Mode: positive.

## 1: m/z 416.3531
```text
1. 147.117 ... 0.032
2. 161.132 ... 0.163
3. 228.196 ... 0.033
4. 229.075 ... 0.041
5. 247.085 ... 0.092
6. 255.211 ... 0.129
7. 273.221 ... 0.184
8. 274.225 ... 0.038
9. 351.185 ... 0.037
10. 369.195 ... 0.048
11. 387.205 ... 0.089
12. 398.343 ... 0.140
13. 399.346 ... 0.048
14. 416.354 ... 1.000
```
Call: Likely Tomatidine, CC1CCC2(NC1)OC1CC3C4CCC5CC(O)CCC5(C)C4CCC3(C)C1C2C (C27H45NO2, [M+H]+). Class: Steroids and steroid derivatives. Estimated probability 0.86. Elutes at 5.0 min.
Ranked candidates for C27H45NO2 [M+H]+: Tomatidine, CC1CCC2(NC1)OC1CC3C4CCC5CC(O)CCC5(C)C4CCC3(C)C1C2C (0.86); not listed (0.14)

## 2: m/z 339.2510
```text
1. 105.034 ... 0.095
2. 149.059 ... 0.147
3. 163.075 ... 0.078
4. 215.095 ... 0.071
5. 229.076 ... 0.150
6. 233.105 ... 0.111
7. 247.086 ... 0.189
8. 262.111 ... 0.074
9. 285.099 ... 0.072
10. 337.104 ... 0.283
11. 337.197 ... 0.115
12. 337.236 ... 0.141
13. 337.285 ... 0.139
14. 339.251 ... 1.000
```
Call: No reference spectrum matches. No confident formula. Elutes at 5.0 min.

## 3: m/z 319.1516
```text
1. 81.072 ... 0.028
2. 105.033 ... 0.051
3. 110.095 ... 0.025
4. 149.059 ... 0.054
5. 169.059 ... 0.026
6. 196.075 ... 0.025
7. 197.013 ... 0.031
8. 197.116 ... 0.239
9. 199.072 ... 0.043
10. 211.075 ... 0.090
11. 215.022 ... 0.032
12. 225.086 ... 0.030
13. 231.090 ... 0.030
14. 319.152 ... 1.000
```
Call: Ion formula probably C16H24NaO5+. Estimated probability 0.55. Elutes at 5.1 min.

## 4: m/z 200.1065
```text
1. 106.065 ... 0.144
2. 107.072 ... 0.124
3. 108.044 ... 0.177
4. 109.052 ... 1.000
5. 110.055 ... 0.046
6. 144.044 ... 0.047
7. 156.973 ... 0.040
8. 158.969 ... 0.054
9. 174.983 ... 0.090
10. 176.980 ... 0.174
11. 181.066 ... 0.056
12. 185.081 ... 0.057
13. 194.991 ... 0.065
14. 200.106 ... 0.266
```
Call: Ion C13H14NO+, likely [M+H]+ of C13H13NO; structure open. Class: Benzene and substituted derivatives. Estimated probability 0.82. Elutes at 5.1 min.

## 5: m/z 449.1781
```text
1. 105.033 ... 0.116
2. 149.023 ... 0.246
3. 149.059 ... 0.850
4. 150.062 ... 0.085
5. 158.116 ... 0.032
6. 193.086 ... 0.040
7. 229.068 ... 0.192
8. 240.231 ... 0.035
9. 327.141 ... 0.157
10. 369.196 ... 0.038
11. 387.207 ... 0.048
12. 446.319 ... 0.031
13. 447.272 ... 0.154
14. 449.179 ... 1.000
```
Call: Ion formula probably C21H30NaO9+. Estimated probability 0.51. Elutes at 5.1 min.

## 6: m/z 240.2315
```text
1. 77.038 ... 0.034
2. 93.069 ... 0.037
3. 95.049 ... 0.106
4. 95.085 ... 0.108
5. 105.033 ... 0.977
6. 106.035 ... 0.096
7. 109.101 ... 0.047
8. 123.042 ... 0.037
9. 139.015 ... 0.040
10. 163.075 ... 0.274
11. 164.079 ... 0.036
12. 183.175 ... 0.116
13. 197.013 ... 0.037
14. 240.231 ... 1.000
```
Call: Ion formula probably C15H30NO+. A better scan would help confirm this. Elutes at 5.2 min.

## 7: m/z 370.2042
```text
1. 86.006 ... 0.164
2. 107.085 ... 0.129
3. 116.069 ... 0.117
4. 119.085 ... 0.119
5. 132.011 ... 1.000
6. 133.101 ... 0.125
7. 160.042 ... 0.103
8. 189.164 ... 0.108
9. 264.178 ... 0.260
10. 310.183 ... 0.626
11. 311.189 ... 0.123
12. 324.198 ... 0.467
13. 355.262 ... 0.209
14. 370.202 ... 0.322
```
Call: Ion C19H32NO4S+, likely [M+H]+ of C19H31NO4S; structure open. Class: Carboxylic acids and derivatives. A better scan would help confirm this. Estimated probability 0.81. Elutes at 5.2 min.

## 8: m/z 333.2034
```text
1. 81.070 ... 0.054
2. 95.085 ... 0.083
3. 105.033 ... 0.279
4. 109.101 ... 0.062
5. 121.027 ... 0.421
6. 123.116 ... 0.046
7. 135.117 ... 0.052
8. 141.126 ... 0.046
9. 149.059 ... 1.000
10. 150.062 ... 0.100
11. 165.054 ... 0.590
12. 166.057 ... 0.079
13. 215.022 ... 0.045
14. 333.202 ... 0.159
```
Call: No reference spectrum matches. No confident formula. By mass alone: 135.117 C10H15+, 81.070 C6H9+. Elutes at 5.2 min.

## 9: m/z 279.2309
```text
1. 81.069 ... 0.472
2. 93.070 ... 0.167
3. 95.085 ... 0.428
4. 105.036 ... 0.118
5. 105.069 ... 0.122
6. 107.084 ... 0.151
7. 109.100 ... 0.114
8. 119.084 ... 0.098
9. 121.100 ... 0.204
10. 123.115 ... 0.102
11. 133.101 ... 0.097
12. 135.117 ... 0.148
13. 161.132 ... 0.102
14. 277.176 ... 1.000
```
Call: Ion formula probably C18H31O2+. A better scan would help confirm this. Estimated probability 0.76. Elutes at 5.2 min.

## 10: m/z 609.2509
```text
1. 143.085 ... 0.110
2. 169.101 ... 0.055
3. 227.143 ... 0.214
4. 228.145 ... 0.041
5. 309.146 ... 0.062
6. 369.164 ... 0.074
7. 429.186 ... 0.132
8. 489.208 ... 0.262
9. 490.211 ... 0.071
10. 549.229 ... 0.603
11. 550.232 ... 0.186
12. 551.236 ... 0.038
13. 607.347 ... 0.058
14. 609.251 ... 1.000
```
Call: Ion C28H42NaO13+, likely [M+Na]+ of C28H42O13; structure open. A better scan would help confirm this. Estimated probability 0.90. Elutes at 5.2 min.

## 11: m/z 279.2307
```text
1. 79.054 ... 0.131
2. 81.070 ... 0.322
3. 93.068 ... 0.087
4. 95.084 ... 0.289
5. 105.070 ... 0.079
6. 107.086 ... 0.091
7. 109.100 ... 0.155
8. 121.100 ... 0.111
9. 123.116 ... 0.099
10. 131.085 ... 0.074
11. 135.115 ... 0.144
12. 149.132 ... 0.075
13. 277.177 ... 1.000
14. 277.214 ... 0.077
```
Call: Ion formula probably C18H31O2+. A better scan would help confirm this. Estimated probability 0.74. Elutes at 5.3 min.

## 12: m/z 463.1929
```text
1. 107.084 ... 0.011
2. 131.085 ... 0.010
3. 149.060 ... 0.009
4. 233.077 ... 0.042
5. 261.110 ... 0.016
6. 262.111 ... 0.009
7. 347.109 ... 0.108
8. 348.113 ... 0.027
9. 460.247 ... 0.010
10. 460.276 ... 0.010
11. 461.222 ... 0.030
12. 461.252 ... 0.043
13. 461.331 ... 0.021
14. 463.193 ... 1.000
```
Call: Ion C22H32NaO9+, likely [M+Na]+ of C22H32O9; structure open. A better scan would help confirm this. Estimated probability 0.83. Elutes at 5.3 min.

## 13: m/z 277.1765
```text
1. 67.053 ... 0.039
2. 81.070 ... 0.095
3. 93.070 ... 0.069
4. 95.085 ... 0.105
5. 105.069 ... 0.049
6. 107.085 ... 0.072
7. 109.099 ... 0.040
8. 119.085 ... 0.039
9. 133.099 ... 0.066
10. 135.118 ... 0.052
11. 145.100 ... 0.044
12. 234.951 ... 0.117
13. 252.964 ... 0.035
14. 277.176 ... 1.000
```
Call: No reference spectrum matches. No confident formula. By mass alone: 135.118 C10H15+. Elutes at 5.3 min.

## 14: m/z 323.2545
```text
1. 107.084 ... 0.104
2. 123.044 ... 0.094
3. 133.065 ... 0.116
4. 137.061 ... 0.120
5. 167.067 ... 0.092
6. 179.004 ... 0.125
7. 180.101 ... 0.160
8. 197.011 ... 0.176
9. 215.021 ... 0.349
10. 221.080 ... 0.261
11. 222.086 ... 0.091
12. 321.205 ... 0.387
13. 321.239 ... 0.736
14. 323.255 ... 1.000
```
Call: Composition C18H36NaO3+; not identified further. This ion alone may not settle the call. Elutes at 5.3 min.

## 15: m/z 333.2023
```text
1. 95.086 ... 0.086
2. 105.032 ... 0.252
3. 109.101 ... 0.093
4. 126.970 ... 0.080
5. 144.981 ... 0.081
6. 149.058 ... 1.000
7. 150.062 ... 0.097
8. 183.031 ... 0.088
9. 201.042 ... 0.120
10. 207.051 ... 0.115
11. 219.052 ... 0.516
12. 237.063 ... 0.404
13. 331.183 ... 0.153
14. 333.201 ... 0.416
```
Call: Reads as calcium adduct ion (CaC15H35NO2S+). Estimated probability 0.57. Elutes at 5.4 min.

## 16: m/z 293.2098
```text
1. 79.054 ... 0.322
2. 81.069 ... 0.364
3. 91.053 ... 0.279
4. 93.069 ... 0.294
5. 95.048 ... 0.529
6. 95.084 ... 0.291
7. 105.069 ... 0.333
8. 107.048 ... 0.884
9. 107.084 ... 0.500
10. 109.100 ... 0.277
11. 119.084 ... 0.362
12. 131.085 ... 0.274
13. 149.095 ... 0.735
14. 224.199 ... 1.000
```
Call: Composition C18H29O3+; not identified further. A better scan would help confirm this. Estimated probability 0.92. Elutes at 5.4 min.

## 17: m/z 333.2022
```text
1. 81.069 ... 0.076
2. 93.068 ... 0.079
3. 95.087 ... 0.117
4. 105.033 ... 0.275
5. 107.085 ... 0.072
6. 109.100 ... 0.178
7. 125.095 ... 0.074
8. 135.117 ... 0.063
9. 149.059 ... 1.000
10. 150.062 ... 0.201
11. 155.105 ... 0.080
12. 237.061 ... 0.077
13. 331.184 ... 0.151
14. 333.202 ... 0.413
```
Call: Ion formula probably C18H30NaO4+. This ion alone may not settle the call. Estimated probability 0.83. Elutes at 5.4 min.

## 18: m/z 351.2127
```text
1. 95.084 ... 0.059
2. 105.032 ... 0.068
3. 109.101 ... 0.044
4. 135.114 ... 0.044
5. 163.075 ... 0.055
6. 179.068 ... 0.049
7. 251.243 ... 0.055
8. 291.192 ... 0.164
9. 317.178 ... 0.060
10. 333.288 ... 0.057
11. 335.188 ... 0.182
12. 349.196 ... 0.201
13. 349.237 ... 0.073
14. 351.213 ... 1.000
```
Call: Composition C20H31O5+; not identified further. A better scan would help confirm this. Elutes at 5.5 min.

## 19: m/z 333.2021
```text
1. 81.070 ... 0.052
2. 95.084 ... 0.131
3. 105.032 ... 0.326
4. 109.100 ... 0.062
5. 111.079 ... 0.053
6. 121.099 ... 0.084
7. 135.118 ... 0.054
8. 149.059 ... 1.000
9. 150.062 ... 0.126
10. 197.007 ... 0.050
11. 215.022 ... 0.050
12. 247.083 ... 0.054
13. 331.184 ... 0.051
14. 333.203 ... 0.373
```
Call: Ion formula probably C18H30NaO4+. This ion alone may not settle the call. Estimated probability 0.78. Elutes at 5.5 min.

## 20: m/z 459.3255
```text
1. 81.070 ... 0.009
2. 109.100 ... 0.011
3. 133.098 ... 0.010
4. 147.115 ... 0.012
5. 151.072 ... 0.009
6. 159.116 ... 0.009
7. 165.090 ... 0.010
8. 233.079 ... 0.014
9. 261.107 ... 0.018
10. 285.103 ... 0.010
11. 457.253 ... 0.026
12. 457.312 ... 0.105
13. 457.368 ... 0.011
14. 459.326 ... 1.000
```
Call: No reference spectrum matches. Tentative formulas, best first: C24H47N2O4S+ 0.08. Elutes at 5.6 min.

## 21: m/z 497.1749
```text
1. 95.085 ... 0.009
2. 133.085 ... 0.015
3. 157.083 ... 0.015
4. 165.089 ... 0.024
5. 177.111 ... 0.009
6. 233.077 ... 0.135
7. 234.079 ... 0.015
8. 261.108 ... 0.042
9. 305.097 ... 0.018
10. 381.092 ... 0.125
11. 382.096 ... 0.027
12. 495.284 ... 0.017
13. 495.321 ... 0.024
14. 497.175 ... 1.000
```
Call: Ion C25H30NaO9+, likely [M+Na]+ of C25H30O9; structure open. Class: Benzene and substituted derivatives. Estimated probability 0.88. Elutes at 5.6 min.

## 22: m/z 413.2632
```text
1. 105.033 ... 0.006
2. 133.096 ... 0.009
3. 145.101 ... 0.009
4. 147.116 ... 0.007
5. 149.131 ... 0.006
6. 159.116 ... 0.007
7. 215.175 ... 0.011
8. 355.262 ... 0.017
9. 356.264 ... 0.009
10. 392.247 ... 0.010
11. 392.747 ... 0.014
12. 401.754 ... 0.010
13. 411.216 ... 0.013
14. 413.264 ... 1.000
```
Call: [M+Na]+ of C24H38O4; best candidate, uncertain: 12-Ketolithocholic acid, CC(CCC(=O)O)C1CCC2C3CCC4CC(O)CCC4(C)C3CC(=O)C12C. Class: Steroids and steroid derivatives. Estimated probability 0.51. Elutes at 5.6 min.
Ranked candidates for C24H38O4 [M+Na]+: 12-Ketolithocholic acid, CC(CCC(=O)O)C1CCC2C3CCC4CC(O)CCC4(C)C3CC(=O)C12C (0.51); 3a,7k-chenodeoxy-cholic-acid, CC(CCC(=O)O)C1CCC2C3C(=O)CC4CC(O)CCC4(C)C3CCC12C (0.11); 7beta-Hydroxy-12-oxo-5beta-cholan-24-oic Acid, CC(CCC(=O)O)C1CCC2C3C(O)CC4CCCCC4(C)C3CC(=O)C12C (0.04); not listed (0.34)

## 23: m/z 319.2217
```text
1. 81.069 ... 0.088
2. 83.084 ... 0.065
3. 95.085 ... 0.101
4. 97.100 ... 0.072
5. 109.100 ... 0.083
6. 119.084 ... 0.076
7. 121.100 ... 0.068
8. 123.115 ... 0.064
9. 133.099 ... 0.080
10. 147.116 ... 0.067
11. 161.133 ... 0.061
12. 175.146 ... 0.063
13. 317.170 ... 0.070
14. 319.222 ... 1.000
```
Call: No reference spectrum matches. Tentative formulas, best first: C15H31N2O5+ 0.17. By mass alone: 97.100 C7H13+, 83.084 C6H11+. Elutes at 5.7 min.

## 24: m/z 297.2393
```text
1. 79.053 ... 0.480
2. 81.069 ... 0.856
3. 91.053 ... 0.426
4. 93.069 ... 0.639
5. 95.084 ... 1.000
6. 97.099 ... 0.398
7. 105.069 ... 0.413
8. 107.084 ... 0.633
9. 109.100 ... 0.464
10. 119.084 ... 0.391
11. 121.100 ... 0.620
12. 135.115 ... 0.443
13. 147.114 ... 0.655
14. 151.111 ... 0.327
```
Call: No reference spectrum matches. No confident formula. By mass alone: 97.099 C7H13+. Elutes at 5.8 min.

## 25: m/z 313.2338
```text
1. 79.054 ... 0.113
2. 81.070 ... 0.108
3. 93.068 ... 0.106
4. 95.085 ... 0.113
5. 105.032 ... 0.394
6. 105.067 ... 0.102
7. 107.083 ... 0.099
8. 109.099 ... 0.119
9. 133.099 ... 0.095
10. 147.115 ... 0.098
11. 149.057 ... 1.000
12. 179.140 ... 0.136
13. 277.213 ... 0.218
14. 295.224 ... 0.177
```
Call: Ion formula probably C18H33O4+. A better scan would help confirm this. Estimated probability 0.90. Elutes at 5.9 min.

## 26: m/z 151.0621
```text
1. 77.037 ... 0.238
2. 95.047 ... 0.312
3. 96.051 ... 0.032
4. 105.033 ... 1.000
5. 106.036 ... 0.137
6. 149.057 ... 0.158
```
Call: Ion C6H7N4O+, likely [M+H]+ of C6H6N4O; structure open. A better scan would help confirm this. Estimated probability 0.84. Elutes at 6.0 min.

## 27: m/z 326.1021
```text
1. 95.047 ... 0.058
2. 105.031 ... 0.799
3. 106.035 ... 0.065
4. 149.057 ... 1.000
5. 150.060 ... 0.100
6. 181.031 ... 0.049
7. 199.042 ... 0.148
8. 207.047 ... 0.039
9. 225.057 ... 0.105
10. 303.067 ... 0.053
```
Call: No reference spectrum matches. Tentative formulas, best first: C10H20N3O7S+ 0.09. Elutes at 6.0 min.

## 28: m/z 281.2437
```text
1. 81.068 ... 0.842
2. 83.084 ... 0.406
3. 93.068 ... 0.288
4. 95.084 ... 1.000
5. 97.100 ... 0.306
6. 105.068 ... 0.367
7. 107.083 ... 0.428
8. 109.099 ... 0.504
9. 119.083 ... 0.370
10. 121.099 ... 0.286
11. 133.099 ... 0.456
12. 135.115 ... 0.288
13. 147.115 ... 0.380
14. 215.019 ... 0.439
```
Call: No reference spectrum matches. No confident formula. By mass alone: 97.100 C7H13+, 83.084 C6H11+. Elutes at 6.1 min.

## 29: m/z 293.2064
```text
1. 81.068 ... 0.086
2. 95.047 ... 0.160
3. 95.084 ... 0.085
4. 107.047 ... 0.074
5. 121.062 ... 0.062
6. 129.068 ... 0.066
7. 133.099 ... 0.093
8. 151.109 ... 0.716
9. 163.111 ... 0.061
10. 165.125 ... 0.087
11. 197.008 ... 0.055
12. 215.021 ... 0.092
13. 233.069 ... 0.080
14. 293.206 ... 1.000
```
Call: Ion formula probably C16H30NaO3+. A better scan would help confirm this. Estimated probability 0.66. Elutes at 6.2 min.

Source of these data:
Organism or sample type: Homo sapiens
MS platform: impact
Material: feces
Extract: methanol-water (1:1)
Method: C18 reverse phase, positive ESI, Bruker Maxis Impact
Clinical group: healthy
Title: SEED Grants - - Fecal
Repository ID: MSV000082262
